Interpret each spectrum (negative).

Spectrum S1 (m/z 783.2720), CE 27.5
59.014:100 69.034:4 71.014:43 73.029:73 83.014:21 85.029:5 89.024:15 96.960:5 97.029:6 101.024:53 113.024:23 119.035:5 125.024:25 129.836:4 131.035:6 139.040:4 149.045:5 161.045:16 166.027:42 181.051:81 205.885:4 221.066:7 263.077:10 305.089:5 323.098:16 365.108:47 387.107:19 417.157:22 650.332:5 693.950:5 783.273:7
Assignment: Ion formula probably C36H47O19-. Class: Lignan glycosides.
Peak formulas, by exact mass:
  59.014 C2H3O2-
  69.034 C4H5O-
  71.014 C3H3O2-
  73.029 C3H5O2-
  83.014 C4H3O2-
  85.029 C4H5O2-
  89.024 C3H5O3-
  97.029 C5H5O2-
  101.024 C4H5O3-
  113.024 C5H5O3-
  119.035 C4H7O4-
  125.024 C6H5O3-
  131.035 C5H7O4-
  139.040 C7H7O3-
  161.045 C6H9O5-
  166.027 C8H6O4-•
  181.051 C9H9O4-
  305.089 C12H17O9-
  417.157 C22H25O8-
  783.273 C36H47O19- (precursor)

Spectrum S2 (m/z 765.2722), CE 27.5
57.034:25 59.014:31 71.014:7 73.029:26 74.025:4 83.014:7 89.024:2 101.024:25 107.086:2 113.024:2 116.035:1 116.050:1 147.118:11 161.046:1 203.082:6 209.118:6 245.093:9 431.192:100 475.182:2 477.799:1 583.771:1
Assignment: By mass alone: 147.118 C11H15-, 101.024 C4H5O3-, 83.014 C4H3O2-, 73.029 C3H5O2-, 71.014 C3H3O2-, 59.014 C2H3O2-, 57.034 C3H5O-.

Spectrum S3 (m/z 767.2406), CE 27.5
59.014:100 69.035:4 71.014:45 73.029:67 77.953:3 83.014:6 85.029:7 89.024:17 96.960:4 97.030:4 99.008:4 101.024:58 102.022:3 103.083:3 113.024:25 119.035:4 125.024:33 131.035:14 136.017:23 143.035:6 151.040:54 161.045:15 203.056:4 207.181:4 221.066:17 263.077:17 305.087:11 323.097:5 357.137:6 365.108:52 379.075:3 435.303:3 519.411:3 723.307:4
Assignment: Ion formula probably C35H43O19-.
Peak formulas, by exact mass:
  59.014 C2H3O2-
  69.035 C4H5O-
  71.014 C3H3O2-
  73.029 C3H5O2-
  83.014 C4H3O2-
  85.029 C4H5O2-
  89.024 C3H5O3-
  97.030 C5H5O2-
  101.024 C4H5O3-
  113.024 C5H5O3-
  119.035 C4H7O4-
  125.024 C6H5O3-
  131.035 C5H7O4-
  136.017 C7H4O3-•
  143.035 C6H7O4-
  151.040 C8H7O3-
  161.045 C6H9O5-
  263.077 C10H15O8-

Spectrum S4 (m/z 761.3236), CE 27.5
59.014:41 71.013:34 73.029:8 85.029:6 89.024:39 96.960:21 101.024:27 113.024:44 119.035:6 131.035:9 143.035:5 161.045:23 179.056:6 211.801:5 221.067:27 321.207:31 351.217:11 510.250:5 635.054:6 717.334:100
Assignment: Ion formula probably C35H53O18-.
Peak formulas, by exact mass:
  59.014 C2H3O2-
  71.013 C3H3O2-
  73.029 C3H5O2-
  85.029 C4H5O2-
  89.024 C3H5O3-
  101.024 C4H5O3-
  113.024 C5H5O3-
  119.035 C4H7O4-
  131.035 C5H7O4-
  143.035 C6H7O4-
  161.045 C6H9O5-
  179.056 C6H11O6-
  221.067 C8H13O7-
  321.207 C19H29O4-
  351.217 C20H31O5-
  717.334 C34H53O16-

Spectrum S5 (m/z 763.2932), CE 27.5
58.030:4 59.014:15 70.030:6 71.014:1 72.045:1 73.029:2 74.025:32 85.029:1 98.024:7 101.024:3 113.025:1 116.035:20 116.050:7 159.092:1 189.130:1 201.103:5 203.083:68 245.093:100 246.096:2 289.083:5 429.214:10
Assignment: By mass alone: 116.035 C4H6NO3-, 98.024 C4H4NO2-, 74.025 C2H4NO2-, 70.030 C3H4NO-, 59.014 C2H3O2-.

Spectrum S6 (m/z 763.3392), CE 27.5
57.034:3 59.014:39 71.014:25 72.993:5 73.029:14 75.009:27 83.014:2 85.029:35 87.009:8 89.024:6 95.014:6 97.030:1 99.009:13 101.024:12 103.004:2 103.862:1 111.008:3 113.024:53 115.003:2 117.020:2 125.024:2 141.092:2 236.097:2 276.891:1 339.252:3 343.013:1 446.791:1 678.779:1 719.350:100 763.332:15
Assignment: Ion formula probably C35H55O18-.
Peak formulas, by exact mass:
  59.014 C2H3O2-
  71.014 C3H3O2-
  72.993 C2HO3-
  73.029 C3H5O2-
  75.009 C2H3O3-
  85.029 C4H5O2-
  87.009 C3H3O3-
  89.024 C3H5O3-
  95.014 C5H3O2-
  99.009 C4H3O3-
  101.024 C4H5O3-
  113.024 C5H5O3-
  719.350 C34H55O16-
  763.332 C35H55O18- (precursor)

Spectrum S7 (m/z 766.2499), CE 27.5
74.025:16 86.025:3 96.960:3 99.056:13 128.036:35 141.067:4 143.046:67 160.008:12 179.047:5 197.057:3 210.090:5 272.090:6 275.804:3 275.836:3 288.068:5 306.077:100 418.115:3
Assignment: By mass alone: 143.046 C5H7N2O3-, 128.036 C5H6NO3-, 99.056 C4H7N2O-, 74.025 C2H4NO2-.

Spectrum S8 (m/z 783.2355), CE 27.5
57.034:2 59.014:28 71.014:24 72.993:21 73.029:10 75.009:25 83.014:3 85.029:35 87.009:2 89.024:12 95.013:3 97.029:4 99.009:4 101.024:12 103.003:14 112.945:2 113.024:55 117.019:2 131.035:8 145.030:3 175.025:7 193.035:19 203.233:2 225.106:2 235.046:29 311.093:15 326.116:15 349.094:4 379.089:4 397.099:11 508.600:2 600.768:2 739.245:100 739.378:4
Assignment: Ion C35H43O20-, likely [M-H]- of C35H44O20; structure open.
Peak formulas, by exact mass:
  59.014 C2H3O2-
  71.014 C3H3O2-
  72.993 C2HO3-
  73.029 C3H5O2-
  75.009 C2H3O3-
  85.029 C4H5O2-
  89.024 C3H5O3-
  101.024 C4H5O3-
  103.003 C3H3O4-
  113.024 C5H5O3-
  131.035 C5H7O4-
  175.025 C6H7O6-
  193.035 C6H9O7-
  235.046 C8H11O8-
  311.093 C18H15O5-
  326.116 C19H18O5-•
  397.099 C14H21O13-
  739.245 C34H43O18-

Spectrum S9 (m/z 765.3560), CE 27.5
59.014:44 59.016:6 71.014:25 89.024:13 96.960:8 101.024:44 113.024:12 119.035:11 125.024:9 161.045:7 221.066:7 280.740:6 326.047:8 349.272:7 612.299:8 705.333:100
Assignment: Ion formula probably C35H57O18-.
Peak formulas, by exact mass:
  59.014 C2H3O2-
  71.014 C3H3O2-
  89.024 C3H5O3-
  101.024 C4H5O3-
  113.024 C5H5O3-
  119.035 C4H7O4-
  125.024 C6H5O3-
  161.045 C6H9O5-
  705.333 C33H53O16-

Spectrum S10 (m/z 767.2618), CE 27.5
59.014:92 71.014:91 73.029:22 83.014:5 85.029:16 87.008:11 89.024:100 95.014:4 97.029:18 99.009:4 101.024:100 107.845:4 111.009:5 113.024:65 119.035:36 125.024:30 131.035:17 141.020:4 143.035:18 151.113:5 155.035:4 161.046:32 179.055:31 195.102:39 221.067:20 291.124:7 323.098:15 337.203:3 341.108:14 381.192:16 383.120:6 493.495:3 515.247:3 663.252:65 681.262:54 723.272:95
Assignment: Ion C32H47O21-, likely [M-H]- of C32H48O21; structure open.
Peak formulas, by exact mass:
  59.014 C2H3O2-
  71.014 C3H3O2-
  73.029 C3H5O2-
  83.014 C4H3O2-
  85.029 C4H5O2-
  87.008 C3H3O3-
  89.024 C3H5O3-
  97.029 C5H5O2-
  99.009 C4H3O3-
  101.024 C4H5O3-
  111.009 C5H3O3-
  113.024 C5H5O3-
  119.035 C4H7O4-
  125.024 C6H5O3-
  131.035 C5H7O4-
  143.035 C6H7O4-
  151.113 C10H15O-
  161.046 C6H9O5-
  195.102 C11H15O3-
  221.067 C8H13O7-
  291.124 C16H19O5-
  323.098 C12H19O10-
  381.192 C20H29O7-
  383.120 C14H23O12-
  663.252 C29H43O17-
  681.262 C29H45O18-
  723.272 C31H47O19-

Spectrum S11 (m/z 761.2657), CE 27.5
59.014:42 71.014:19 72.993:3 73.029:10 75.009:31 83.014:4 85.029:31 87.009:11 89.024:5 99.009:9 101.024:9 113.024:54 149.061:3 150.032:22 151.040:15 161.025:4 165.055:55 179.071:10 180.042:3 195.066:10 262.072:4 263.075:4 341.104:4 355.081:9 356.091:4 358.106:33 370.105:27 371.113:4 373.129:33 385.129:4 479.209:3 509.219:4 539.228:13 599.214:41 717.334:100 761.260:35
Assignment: Ion C37H45O17-, likely [M-H]- of C37H46O17; structure open.
Peak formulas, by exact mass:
  59.014 C2H3O2-
  71.014 C3H3O2-
  73.029 C3H5O2-
  75.009 C2H3O3-
  85.029 C4H5O2-
  87.009 C3H3O3-
  89.024 C3H5O3-
  99.009 C4H3O3-
  101.024 C4H5O3-
  113.024 C5H5O3-
  150.032 C8H6O3-•
  151.040 C8H7O3-
  165.055 C9H9O3-
  179.071 C10H11O3-
  195.066 C10H11O4-
  341.104 C19H17O6-
  358.106 C19H18O7-•
  370.105 C20H18O7-•
  371.113 C20H19O7-
  373.129 C20H21O7-
  385.129 C21H21O7-
  539.228 C30H35O9-
  599.214 C31H35O12-
  761.260 C37H45O17- (precursor)

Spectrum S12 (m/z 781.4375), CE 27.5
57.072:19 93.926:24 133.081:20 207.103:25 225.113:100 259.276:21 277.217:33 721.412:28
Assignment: Ion formula probably C41H65O14-.

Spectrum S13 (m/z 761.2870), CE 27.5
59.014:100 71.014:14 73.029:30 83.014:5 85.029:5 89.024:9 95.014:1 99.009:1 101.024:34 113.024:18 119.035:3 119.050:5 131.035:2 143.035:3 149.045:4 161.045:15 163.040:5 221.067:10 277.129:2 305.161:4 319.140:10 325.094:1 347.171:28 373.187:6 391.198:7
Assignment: Ion formula probably C34H49O19-.
Peak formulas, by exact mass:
  59.014 C2H3O2-
  71.014 C3H3O2-
  73.029 C3H5O2-
  83.014 C4H3O2-
  85.029 C4H5O2-
  89.024 C3H5O3-
  101.024 C4H5O3-
  113.024 C5H5O3-
  119.050 C8H7O-
  149.045 C5H9O5-
  161.045 C6H9O5-
  163.040 C9H7O3-
  221.067 C8H13O7-
  305.161 C14H25O7-
  319.140 C14H23O8-
  347.171 C16H27O8-
  373.187 C18H29O8-
  391.198 C18H31O9-

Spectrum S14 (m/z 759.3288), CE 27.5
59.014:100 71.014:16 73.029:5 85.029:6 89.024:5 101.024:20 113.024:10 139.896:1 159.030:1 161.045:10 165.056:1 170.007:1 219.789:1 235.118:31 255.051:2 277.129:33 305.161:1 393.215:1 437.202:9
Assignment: Formula candidates: C45H47N2O9- (88% of fragment height). By mass alone: 113.024 C5H5O3-, 101.024 C4H5O3-, 85.029 C4H5O2-, 71.014 C3H3O2-, 59.014 C2H3O2-.

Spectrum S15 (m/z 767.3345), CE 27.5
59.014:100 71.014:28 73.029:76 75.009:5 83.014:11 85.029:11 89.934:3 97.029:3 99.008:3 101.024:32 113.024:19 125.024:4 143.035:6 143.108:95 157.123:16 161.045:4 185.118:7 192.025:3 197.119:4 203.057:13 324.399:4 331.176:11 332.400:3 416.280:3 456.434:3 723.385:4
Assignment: Ion formula probably C34H55O19-.
Peak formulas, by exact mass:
  59.014 C2H3O2-
  71.014 C3H3O2-
  73.029 C3H5O2-
  75.009 C2H3O3-
  83.014 C4H3O2-
  85.029 C4H5O2-
  101.024 C4H5O3-
  113.024 C5H5O3-
  143.035 C6H7O4-
  143.108 C8H15O2-
  157.123 C9H17O2-
  161.045 C6H9O5-
  185.118 C10H17O3-
  203.057 C8H11O6-
  331.176 C16H27O7-

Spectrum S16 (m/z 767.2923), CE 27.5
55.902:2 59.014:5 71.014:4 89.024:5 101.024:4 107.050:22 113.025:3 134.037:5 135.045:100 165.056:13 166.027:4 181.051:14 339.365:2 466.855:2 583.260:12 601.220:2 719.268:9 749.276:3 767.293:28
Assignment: By mass alone: 107.050 C7H7O-, 59.014 C2H3O2-.

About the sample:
Study organism: Selaginella moellendorffii
Instrument: Q Exactive
Title: Reference metabolome of Selaginella moellendorffii, several tissues, redundant spectra removed
